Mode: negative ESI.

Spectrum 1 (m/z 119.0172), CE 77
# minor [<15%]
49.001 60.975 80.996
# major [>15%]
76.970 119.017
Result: Best ion formula, uncertain: C4H7O2S-. The spectrum may be mixed. It comes off at 427 s.
Annotated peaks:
- 119.017 C4H7O2S- precursor
- 76.970 CHO2S- (C3H6 lost)
- 60.975 CHOS- (C3H6O lost)
Chance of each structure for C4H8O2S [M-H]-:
- Allyl methyl sulfone, C=CCS(C)(=O)=O: 0.14
- something else: 0.86

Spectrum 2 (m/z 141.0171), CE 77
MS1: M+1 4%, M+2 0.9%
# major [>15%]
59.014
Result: Best ion formula, uncertain: C4H6NaO4-. Another ion of the same compound would help confirm this. It comes off at 431 s.
Annotated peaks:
- 59.014 C2H3O2- (C2H3NaO2 lost)

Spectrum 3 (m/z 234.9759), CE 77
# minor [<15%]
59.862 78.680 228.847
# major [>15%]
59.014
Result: Reads as inorganic or metal-containing ion. This scan alone may not settle the call. It comes off at 429 s.

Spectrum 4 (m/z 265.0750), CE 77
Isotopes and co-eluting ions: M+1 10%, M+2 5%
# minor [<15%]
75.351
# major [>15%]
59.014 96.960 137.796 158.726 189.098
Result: Best ion formula, uncertain: C10H17O6S-. It comes off at 429 s.
Annotated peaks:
- 96.960 HO4S- (C10H16O2 lost)
- 59.014 C2H3O2-

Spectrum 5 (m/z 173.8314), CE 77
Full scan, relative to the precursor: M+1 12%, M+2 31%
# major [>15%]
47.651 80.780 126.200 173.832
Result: Reads as inorganic or metal-containing ion. This scan alone may not settle the call. It comes off at 427 s.

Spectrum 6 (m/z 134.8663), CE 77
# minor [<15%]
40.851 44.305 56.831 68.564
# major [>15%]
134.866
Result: Reads as inorganic or metal-containing ion. This scan alone may not settle the call. It comes off at 430 s.

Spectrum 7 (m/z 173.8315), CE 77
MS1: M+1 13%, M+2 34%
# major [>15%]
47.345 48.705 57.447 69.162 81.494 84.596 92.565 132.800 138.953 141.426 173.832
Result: Reads as inorganic or metal-containing ion. This scan alone may not settle the call. It comes off at 431 s.

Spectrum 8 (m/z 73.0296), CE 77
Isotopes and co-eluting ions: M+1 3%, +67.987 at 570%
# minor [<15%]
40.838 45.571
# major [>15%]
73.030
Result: Ion formula C3H5O2-; adduct and structure open. This scan alone may not settle the call. It comes off at 428 s.

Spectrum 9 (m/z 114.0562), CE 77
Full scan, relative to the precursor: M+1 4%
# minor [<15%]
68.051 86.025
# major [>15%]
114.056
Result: Ion formula C5H8NO2-; adduct and structure open. Likely class: Carboxylic acids and derivatives. It comes off at 429 s.
Annotated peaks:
- 114.056 C5H8NO2- precursor
- 86.025 C3H4NO2- (C2H4 lost)
- 68.051 C4H6N- (CH2O2 lost)

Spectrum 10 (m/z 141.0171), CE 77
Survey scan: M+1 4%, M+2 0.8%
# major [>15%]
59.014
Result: Best ion formula, uncertain: C4H6NaO4-. Another ion of the same compound would help confirm this. It comes off at 428 s.
Annotated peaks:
- 59.014 C2H3O2- (C2H3NaO2 lost)

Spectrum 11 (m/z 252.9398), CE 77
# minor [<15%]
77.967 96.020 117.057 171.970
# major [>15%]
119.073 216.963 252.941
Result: Neutral losses: HCl to 216.963. It comes off at 432 s.

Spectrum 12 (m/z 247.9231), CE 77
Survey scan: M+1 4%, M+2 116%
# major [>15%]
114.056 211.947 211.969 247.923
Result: Reads as inorganic or metal-containing ion. This scan alone may not settle the call. It comes off at 430 s.

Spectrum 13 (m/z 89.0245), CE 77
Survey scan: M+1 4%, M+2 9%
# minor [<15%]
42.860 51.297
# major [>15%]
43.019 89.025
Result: Ion formula C3H5O3-; adduct and structure open. This scan alone may not settle the call. It comes off at 428 s.
Annotated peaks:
- 89.025 C3H5O3- precursor
- 43.019 C2H3O- (CH2O2 lost)

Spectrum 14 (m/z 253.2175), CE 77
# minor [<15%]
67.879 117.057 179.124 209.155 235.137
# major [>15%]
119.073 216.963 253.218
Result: Best ion formula, uncertain: C16H29O2-. The spectrum may be mixed. It comes off at 430 s.

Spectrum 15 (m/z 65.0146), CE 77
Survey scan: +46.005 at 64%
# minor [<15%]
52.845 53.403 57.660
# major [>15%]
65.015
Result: Best ion formula, uncertain: C3HN2-. This scan alone may not settle the call. It comes off at 431 s.

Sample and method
Source: Escherichia coli
MS platform: Thermo Orbitrap Exploris 240
Time: 0 h
Material: bacterial cell pellet
Dose: 4x MIC
Strain: clinical isolate
Dataset: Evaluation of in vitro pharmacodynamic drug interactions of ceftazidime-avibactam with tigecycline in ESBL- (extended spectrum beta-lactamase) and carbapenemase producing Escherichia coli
